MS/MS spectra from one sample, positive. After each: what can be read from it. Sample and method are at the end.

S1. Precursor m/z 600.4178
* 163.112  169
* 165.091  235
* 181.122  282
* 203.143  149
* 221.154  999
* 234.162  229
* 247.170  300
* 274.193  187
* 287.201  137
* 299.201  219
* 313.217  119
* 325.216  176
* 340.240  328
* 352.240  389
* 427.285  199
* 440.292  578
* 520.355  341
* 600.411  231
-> Formula candidates: C36H59NO4P+ (100% of fragment height). Retention 479 s.

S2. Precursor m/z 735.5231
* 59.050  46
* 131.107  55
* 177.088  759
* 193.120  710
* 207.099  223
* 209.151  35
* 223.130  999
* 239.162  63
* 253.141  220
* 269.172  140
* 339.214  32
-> Small ions: 131.107 C7H15O2+. Formula candidates: C37H76NaO12+ (98% of fragment height). Retention 480 s.

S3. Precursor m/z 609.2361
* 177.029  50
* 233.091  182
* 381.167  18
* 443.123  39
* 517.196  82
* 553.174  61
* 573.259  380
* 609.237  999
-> Mass differences fit HCl to 573.259, C4H8 to 553.174. Retention 481 s.

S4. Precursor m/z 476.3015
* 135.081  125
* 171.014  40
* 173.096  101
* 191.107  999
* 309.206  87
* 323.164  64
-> [M+NH4]+ of C27H38O6, probably CCCCOCCOCC(O)COc1ccc(C(C)(C)c2ccc(OCC3CO3)cc2)cc1. Class: Benzene and substituted derivatives. Estimated probability 0.77. Retention 484 s.
Peak formulas, by exact mass: 309.206 C18H29O4+ (*C(C)(C)c1ccc(OCC(O)COCCOCCCC)cc1) | 191.107 C12H15O2+ (*C(C)(C)c1ccc(OCC2CO2)cc1) | 173.096 C12H13O+ | 135.081 C9H11O+
Ranked candidates for C27H38O6 [M+NH4]+: CCCCOCCOCC(O)COc1ccc(C(C)(C)c2ccc(OCC3CO3)cc2)cc1: 0.77 | not listed: 0.23

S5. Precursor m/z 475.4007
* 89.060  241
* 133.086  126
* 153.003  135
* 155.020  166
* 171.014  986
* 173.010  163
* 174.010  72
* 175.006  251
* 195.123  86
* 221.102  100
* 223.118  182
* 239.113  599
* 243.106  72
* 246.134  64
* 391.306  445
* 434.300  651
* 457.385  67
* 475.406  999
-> Small ions: 89.060 C4H9O2+. Retention 484 s.

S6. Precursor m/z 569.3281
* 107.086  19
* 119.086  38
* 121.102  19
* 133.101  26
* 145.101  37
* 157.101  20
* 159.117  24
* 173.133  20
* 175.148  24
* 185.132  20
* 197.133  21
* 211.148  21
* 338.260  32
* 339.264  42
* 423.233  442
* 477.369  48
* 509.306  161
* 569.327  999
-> Mass differences fit C2H4O2 to 509.306. Small ions: 159.117 C12H15+, 145.101 C11H13+, 133.101 C10H13+, 119.086 C9H11+. Formula candidates: C25H49N2O12+ (94% of fragment height). Retention 494 s.

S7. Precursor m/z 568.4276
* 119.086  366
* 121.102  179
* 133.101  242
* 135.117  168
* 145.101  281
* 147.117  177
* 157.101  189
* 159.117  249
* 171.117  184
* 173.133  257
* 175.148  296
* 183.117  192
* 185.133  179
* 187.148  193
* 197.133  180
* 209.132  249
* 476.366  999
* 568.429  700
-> Small ions: 173.133 C13H17+, 171.117 C13H15+, 159.117 C12H15+, 157.101 C12H13+, 147.117 C11H15+, 145.101 C11H13+, 135.117 C10H15+, 133.101 C10H13+, 121.102 C9H13+, 119.086 C9H11+. Formula candidates: C36H59NO2P+ (100% of fragment height). Retention 500 s.

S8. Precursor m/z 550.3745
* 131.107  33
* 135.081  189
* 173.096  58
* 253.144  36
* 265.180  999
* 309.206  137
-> Tentatively CCCCOCCOCC(O)COc1ccc(C(C)(C)c2ccc(OCC(O)COCCCC)cc2)cc1 (C31H48O7, [M+NH4]+). Class: Benzene and substituted derivatives. Estimated probability 0.65. Retention 502 s.
Peak formulas, by exact mass: 309.206 C18H29O4+ | 265.180 C16H25O3+ | 173.096 C12H13O+ | 135.081 C9H11O+
Ranked candidates for C31H48O7 [M+NH4]+: CCCCOCCOCC(O)COc1ccc(C(C)(C)c2ccc(OCC(O)COCCCC)cc2)cc1: 0.65 | CC(C)COCCOCC(O)COc1ccc(C(C)(C)c2ccc(OCC(O)COCC(C)C)cc2)cc1 (in silico): 0.03 | not listed: 0.32

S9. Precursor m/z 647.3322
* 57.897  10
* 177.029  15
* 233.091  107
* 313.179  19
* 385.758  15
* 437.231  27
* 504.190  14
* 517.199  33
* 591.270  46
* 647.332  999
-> Ion formula probably C33H53NaO9P+. Another ion of the same compound would help confirm this. Estimated probability 0.69. Retention 505 s.
Peak formulas, by exact mass: 647.332 precursor | 591.270 C29H45NaO9P+ (C4H8 lost) | 517.199 C25H35NaO8P+ (C8H18O lost) | 504.190 C24H34NaO8P+• | 233.091 C8H19NaO4P+ | 177.029 C4H11NaO4P+

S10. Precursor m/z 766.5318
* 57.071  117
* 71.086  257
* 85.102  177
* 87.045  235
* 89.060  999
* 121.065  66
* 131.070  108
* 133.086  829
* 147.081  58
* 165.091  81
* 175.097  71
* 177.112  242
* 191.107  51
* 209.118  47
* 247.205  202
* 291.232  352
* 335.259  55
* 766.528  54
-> [M+NH4]+ of C39H72O13; a weak lead is CCCCCCCCCc1ccc(OCCOCCOCCOCCOCCOCCOCCOCCOCCOCCOCCOCCO)cc1 or something close to it. Estimated probability 0.52. Retention 505 s.
Peak formulas, by exact mass: 766.528 precursor | 335.259 C21H35O3+ | 291.232 C19H31O2+ | 247.205 C17H27O+ | 209.118 C12H17O3+ | 191.107 C12H15O2+ | 177.112 C8H17O4+ | 175.097 C8H15O4+ | 165.091 C10H13O2+ | 147.081 C10H11O+ | 133.086 C6H13O3+ | 131.070 C6H11O3+ | 121.065 C8H9O+ | 89.060 C4H9O2+ | 87.045 C4H7O2+ | 85.102 C6H13+ | 71.086 C5H11+ | 57.071 C4H9+
Ranked candidates for C39H72O13 [M+NH4]+: CCCCCCCCCc1ccc(OCCOCCOCCOCCOCCOCCOCCOCCOCCOCCOCCOCCO)cc1: 0.33 | CCCCCCC(C)(C)c1ccc(OCCOCCOCCOCCOCCOCCOCCOCCOCCOCCOCCOCCO)cc1: 0.04 | not listed: 0.63

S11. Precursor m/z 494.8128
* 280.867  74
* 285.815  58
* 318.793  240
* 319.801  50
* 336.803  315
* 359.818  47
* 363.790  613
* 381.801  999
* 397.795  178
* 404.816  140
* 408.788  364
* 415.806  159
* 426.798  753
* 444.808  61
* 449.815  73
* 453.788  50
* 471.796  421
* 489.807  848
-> Reads as inorganic or metal-containing ion. Estimated probability 0.80. Retention 506 s.

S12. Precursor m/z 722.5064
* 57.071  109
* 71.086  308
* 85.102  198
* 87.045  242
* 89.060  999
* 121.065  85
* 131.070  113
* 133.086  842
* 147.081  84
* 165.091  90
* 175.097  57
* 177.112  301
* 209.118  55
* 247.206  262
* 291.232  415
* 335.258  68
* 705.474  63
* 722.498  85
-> [M+NH4]+ of C37H68O12; a weak lead is CCCCCCCCCc1ccc(OCCOCCOCCOCCOCCOCCOCCOCCOCCOCCOCCO)cc1 or something close to it. Class: Phenol ethers. Estimated probability 0.52. Retention 507 s.
Peak formulas, by exact mass: 722.498 precursor | 335.258 C21H35O3+ | 291.232 C19H31O2+ | 247.206 C17H27O+ | 209.118 C12H17O3+ | 177.112 C8H17O4+ | 175.097 C8H15O4+ | 165.091 C10H13O2+ | 147.081 C10H11O+ | 133.086 C6H13O3+ | 131.070 C6H11O3+ | 121.065 C8H9O+ | 89.060 C4H9O2+ | 87.045 C4H7O2+ | 85.102 C6H13+ | 71.086 C5H11+ | 57.071 C4H9+
Ranked candidates for C37H68O12 [M+NH4]+: CCCCCCCCCc1ccc(OCCOCCOCCOCCOCCOCCOCCOCCOCCOCCOCCO)cc1: 0.37 | CCCCCCC(C)(C)c1ccc(OCCOCCOCCOCCOCCOCCOCCOCCOCCOCCOCCO)cc1: 0.11 | CCC(C)CCC(CC)c1ccc(OCCOCCOCCOCCOCCOCCOCCOCCOCCOCCOCCO)cc1: 0.06 | not listed: 0.46

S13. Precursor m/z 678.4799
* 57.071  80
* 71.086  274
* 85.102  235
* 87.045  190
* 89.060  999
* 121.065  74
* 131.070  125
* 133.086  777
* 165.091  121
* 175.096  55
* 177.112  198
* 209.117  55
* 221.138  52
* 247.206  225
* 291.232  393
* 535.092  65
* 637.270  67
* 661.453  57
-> [M+NH4]+ of C35H64O11; a weak lead is CC(C)CCCCCCc1ccc(OCCOCCOCCOCCOCCOCCOCCOCCOCCOCCO)cc1 or something close to it. Class: Phenol ethers. Estimated probability 0.52. Retention 508 s.
Peak formulas, by exact mass: 661.453 C35H65O11+ (NH3 lost) | 291.232 C19H31O2+ | 247.206 C17H27O+ | 221.138 C10H21O5+ | 209.117 C12H17O3+ | 177.112 C8H17O4+ | 175.096 C8H15O4+ | 165.091 C10H13O2+ | 133.086 C6H13O3+ | 131.070 C6H11O3+ | 121.065 C8H9O+ | 89.060 C4H9O2+ | 87.045 C4H7O2+ | 85.102 C6H13+ | 71.086 C5H11+ | 57.071 C4H9+
Ranked candidates for C35H64O11 [M+NH4]+: CCCCCCCCCc1ccc(OCCOCCOCCOCCOCCOCCOCCOCCOCCOCCO)cc1: 0.29 | CCCCCCC(C)(C)c1ccc(OCCOCCOCCOCCOCCOCCOCCOCCOCCOCCO)cc1: 0.14 | CC(C)C(C)CC(C)(C)c1ccc(OCCOCCOCCOCCOCCOCCOCCOCCOCCOCCO)cc1: 0.06 | CC(C)CCCCCCc1ccc(OCCOCCOCCOCCOCCOCCOCCOCCOCCOCCO)cc1: 0.03 | not listed: 0.48

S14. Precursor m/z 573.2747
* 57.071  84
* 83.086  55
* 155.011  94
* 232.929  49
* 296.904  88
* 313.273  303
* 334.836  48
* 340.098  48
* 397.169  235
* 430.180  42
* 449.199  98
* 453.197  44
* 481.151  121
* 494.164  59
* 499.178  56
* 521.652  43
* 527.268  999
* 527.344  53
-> Ion formula probably C37H37N2O4+. Estimated probability 0.63. Retention 508 s.
Peak formulas, by exact mass: 527.268 C36H35N2O2+ (CH2O2 lost) | 453.197 C32H25N2O+ (C5H12O3 lost) | 430.180 C30H24NO2+ (C7H13NO2 lost) | 397.169 C29H21N2+ (C8H16O4 lost) | 340.098 C22H14NO3+ | 83.086 C6H11+ | 57.071 C4H9+

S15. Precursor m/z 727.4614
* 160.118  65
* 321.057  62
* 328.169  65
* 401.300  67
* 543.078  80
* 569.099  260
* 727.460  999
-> The ion is C37H68NaO12+. Another ion of the same compound would help confirm this. Retention 508 s.

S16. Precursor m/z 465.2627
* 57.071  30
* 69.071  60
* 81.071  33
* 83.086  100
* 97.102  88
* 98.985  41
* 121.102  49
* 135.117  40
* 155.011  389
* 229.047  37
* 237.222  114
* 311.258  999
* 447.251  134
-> A weak lead: LPG 16:1, C22H43O9P, [M+H-H2O]+. Estimated probability 0.61. Retention 509 s.
Peak formulas, by exact mass: 447.251 C22H40O7P+ (H2O lost) | 311.258 C19H35O3+ (C3H7O5P lost) | 237.222 C16H29O+ | 155.011 C3H8O5P+ | 121.102 C9H13+ | 98.985 H4O4P+ | 97.102 C7H13+ | 83.086 C6H11+ | 69.071 C5H9+

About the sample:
Organism or sample type: Arnoglossum plantagineum
Mass spectrometer: Orbitrap Fusion
Run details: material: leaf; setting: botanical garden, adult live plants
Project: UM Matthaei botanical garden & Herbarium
Tags: Plant peptides
